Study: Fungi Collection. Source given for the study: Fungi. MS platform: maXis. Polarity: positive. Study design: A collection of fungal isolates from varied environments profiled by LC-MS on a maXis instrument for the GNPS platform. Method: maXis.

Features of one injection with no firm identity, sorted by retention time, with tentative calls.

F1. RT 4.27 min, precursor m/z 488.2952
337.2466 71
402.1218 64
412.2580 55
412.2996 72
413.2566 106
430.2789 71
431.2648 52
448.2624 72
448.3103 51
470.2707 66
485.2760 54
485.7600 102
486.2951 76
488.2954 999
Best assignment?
The ion is C26H43NNaO6+. Another ion of the same compound would help confirm this.

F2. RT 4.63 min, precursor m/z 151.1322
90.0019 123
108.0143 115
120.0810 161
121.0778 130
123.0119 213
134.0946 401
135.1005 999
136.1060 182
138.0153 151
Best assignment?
Unassigned.

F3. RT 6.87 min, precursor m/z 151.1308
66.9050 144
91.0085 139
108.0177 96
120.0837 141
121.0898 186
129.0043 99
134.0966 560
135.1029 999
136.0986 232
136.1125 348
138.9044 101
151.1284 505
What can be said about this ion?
Unknown.

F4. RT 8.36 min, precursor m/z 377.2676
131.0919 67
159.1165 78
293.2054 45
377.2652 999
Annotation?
Probably MG 18:2, C21H38O4, as [M+Na]+. Another ion of the same compound would help confirm this. Estimated probability 0.83.
Assigned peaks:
- 159.1165 C12H15+
- 293.2054 C16H30NaO3+ (loss of C5H8O)
- 377.2652 C21H38NaO4+ (precursor)

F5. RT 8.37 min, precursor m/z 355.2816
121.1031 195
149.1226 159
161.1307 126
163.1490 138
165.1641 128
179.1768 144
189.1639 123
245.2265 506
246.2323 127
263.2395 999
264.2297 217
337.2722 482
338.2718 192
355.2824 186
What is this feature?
The ion is C21H39O4+.

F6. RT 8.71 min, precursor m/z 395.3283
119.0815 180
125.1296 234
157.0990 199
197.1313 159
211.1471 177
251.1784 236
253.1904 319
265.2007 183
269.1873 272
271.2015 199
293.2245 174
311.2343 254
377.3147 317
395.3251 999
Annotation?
Formula candidates: C26H44NaO+, score 0.40; C23H43N2O3+, score 0.26.

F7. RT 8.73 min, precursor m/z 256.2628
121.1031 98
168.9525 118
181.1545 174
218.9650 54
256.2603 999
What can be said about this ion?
Tentative composition C16H34NO+.

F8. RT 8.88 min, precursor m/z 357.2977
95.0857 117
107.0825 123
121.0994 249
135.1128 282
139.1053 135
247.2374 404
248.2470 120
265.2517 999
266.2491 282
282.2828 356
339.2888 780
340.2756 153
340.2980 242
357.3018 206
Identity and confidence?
Precursor loses H2O to 339.2888.

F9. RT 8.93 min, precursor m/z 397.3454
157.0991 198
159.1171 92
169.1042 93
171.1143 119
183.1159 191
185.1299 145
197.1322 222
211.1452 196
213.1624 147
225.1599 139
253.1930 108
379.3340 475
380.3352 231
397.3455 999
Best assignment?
The ion is C28H45O+.

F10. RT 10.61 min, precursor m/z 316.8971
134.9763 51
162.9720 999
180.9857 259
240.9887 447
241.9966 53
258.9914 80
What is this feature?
Likely inorganic or metal-containing ion. Estimated probability 0.80.

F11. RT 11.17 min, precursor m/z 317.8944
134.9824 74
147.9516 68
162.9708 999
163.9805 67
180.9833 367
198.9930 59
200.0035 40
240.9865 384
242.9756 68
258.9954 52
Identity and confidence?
Likely inorganic or metal-containing ion. Estimated probability 0.80.
